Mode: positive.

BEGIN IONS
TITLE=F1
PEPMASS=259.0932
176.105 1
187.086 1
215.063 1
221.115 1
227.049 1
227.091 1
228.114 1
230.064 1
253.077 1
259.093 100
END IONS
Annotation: Best ion formula, uncertain: C13H16NaO4+. This scan alone may not settle the call. RT 3.5 min.

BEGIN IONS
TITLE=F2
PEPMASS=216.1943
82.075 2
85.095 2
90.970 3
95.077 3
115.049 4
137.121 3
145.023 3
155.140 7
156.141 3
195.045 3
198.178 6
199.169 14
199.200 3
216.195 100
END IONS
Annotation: Best ion formula, uncertain: C12H26NO2+. This scan alone may not settle the call. RT 3.7 min.

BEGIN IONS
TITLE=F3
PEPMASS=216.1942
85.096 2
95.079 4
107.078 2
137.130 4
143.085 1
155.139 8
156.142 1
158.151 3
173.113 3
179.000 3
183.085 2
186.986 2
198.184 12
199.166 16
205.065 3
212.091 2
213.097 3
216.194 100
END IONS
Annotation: Best ion formula, uncertain: C12H26NO2+. This scan alone may not settle the call. RT 3.6 min.

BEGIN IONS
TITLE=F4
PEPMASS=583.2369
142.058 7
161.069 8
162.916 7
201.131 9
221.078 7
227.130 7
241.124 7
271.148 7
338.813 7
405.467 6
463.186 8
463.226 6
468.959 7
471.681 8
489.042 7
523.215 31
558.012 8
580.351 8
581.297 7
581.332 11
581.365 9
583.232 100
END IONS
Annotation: Best ion formula, uncertain: C26H40NaO13+. This scan alone may not settle the call. RT 3.6 min.

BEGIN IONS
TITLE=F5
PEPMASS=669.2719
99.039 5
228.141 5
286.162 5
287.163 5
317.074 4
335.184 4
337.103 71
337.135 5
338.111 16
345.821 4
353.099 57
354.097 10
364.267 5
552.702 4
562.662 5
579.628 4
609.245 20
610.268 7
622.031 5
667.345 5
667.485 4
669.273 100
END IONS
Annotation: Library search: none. No formula scored well. Neutral losses: C2H4O2 to 609.245. RT 3.7 min.

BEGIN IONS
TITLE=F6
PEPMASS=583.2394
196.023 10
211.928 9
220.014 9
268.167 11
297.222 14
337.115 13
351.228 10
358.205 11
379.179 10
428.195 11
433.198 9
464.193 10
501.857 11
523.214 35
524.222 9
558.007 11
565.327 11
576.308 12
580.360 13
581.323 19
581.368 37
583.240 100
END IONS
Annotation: Best ion formula, uncertain: C26H40NaO13+. This scan alone may not settle the call. RT 3.6 min.

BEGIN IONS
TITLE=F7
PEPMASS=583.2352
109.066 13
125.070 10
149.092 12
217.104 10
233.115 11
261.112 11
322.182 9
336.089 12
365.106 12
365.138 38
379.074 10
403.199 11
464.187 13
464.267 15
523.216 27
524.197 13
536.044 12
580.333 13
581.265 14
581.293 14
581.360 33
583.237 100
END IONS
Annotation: Best ion formula, uncertain: C26H40NaO13+. This scan alone may not settle the call. Estimated probability 0.77. RT 3.6 min.

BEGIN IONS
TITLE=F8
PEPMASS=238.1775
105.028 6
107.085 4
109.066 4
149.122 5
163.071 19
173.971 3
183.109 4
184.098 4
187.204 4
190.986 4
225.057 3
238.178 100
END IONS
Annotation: Best ion formula, uncertain: C12H25NNaO2+. This ion alone may not settle the call. RT 3.6 min.

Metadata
Organism or sample type: Homo sapiens
Acquired on: maXis
Clinical group: healthy
Material: feces
Title: DrugMetabolism
Repository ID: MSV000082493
